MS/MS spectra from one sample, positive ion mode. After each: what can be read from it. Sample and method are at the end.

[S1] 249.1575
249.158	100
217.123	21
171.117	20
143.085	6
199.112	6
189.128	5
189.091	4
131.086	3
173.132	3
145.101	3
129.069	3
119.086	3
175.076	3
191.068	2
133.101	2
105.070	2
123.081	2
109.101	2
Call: Ion formula probably C12H22N2NaO2+. This ion alone may not settle the call. It comes off at 570 s.

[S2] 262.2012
230.175	100 C12H24NO3+ loss of CH4O
183.166	33
169.086	22
99.081	15 C6H11O+
127.076	12 C7H11O2+
109.065	11 C7H9O+
113.060	10 C6H9O2+
184.170	10
101.060	10 C5H9O2+
90.977	9
201.177	6
139.112	5 C9H15O+
227.128	5
167.107	5 C10H15O2+ loss of C3H13NO2
97.065	5 C6H9O+
123.080	5
81.070	4 C6H9+
153.128	4
Call: Ion formula probably C13H28NO4+. It comes off at 577 s.

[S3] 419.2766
419.276	100 C23H40NaO5+ precursor
123.042	15 C5H8NaO2+
361.272	12 C21H38NaO3+ loss of C2H2O2
197.078	6 C8H14NaO4+
137.057	6 C6H10NaO2+
97.065	3 C6H9O+
211.093	3 C9H16NaO4+
99.044	3 C5H7O2+
179.068	2 C8H12NaO3+
123.080	2
293.137	2 C14H22NaO5+
271.116	2
109.101	2 C8H13+
331.261	2 C20H36NaO2+ loss of C3H4O3
193.084	2 C9H14NaO3+
207.135	2 C11H20NaO2+
345.153	2
373.269	2
Call: Ion formula probably C23H40NaO5+. This ion alone may not settle the call. It comes off at 645 s.

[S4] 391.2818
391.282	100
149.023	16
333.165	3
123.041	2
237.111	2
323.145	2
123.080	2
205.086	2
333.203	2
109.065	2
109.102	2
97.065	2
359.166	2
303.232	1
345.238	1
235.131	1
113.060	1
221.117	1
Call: Ion C22H40NaO4+, likely [M+Na]+ of C22H40O4; structure open. It comes off at 640 s.

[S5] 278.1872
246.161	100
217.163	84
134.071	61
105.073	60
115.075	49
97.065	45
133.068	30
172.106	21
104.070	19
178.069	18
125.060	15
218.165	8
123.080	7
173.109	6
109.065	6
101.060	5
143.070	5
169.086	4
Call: Mass differences fit CH4O to 246.161. By mass alone: 134.071 C7H8N3+, 125.060 C7H9O2+, 115.075 C6H11O2+, 109.065 C7H9O+, 101.060 C5H9O2+, 97.065 C6H9O+. No confident formula. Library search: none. It comes off at 607 s.

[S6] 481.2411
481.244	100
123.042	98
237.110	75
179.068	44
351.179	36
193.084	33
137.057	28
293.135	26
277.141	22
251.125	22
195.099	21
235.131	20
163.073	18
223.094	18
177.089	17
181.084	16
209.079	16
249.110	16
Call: Ranked ion formulas (unconfirmed): C23H38NaO9+, score 0.31. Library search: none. It comes off at 742 s.

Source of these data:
Source given for the study: environmental samples
Instrument: Q Exactive
Setting: dark incubation experiment
Material: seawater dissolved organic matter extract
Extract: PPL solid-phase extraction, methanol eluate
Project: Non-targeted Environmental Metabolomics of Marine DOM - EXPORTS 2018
